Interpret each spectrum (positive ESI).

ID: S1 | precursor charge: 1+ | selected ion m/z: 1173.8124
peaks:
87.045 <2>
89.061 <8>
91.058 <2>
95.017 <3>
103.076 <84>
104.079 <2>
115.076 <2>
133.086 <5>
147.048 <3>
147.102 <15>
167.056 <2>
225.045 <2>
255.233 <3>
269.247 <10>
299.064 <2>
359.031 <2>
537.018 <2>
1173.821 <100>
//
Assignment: Tentative composition C58H118NaO21+. Confidence 0.58. Retention 10.4 min.
Annotated peaks: 1173.821 C58H118NaO21+ (precursor); 269.247 C17H33O2+; 147.102 C7H15O3+; 133.086 C6H13O3+; 103.076 C5H11O2+; 89.061 C4H9O2+

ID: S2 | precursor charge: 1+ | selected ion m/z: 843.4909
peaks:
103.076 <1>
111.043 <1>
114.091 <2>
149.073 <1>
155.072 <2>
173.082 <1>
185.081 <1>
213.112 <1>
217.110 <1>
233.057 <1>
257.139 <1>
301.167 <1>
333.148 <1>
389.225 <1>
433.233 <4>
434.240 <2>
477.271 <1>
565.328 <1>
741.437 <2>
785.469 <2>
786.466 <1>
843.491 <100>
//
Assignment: Tentative composition C38H76NaO18+. Another ion of the same compound would help confirm this. Confidence 0.70. Retention 4.1 min.
Annotated peaks: 843.491 C38H76NaO18+ (precursor); 477.271 C21H42NaO10+; 301.167 C15H25O6+; 213.112 C11H17O4+; 185.081 C9H13O4+; 103.076 C5H11O2+

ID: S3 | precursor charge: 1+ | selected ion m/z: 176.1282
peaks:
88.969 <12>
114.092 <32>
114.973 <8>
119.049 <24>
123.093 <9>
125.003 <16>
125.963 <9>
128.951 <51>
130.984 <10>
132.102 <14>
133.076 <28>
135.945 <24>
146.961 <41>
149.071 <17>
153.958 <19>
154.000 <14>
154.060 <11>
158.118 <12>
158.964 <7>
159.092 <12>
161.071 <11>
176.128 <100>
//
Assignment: The ion is C8H18NO3+. This scan alone may not settle the call. Some main peaks are unassigned, so the spectrum may be mixed. Retention 0.8 min.

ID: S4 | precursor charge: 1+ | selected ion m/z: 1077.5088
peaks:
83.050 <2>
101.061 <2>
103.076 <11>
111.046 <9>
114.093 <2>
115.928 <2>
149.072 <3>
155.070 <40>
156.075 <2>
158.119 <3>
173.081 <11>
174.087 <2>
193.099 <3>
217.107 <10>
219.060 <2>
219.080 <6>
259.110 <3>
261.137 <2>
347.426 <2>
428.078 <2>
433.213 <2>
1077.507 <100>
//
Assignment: By mass alone: 158.119 C8H16NO2+, 111.046 C6H7O2+, 101.061 C5H9O2+, 83.050 C5H7O+. Formula: undetermined. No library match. Retention 6.0 min.

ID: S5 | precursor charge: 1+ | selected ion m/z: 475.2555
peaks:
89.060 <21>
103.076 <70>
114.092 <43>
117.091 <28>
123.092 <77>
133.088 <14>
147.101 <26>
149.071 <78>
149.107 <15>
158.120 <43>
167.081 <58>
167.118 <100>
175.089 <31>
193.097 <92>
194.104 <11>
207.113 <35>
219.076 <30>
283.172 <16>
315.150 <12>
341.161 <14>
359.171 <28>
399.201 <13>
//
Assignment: By mass alone: 123.092 C7H11N2+, 89.060 C4H9O2+. Possible markers: 89.060 (polyethylene glycol unit). Formula: undetermined. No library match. Retention 3.1 min.

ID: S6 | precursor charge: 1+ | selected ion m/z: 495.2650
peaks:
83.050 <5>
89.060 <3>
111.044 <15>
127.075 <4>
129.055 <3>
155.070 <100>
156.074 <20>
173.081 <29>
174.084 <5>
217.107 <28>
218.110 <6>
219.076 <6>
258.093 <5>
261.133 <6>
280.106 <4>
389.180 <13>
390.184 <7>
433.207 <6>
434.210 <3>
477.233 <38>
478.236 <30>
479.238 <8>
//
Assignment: Likely formula C22H36O11 ([M+NH4]+, ion C22H40NO11+). Class: Carboxylic acids and derivatives. The selected precursor is its M+1 isotope peak. Confidence 0.92. Retention 4.2 min.

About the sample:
Sample origin: Homo sapiens
MS platform: Q Exactive
Preparation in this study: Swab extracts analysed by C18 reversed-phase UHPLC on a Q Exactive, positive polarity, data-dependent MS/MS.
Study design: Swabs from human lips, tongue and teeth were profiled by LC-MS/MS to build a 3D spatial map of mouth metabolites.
Material: mouth swab
Method: C18 RP-UHPLC, Q Exactive, positive mode
Title: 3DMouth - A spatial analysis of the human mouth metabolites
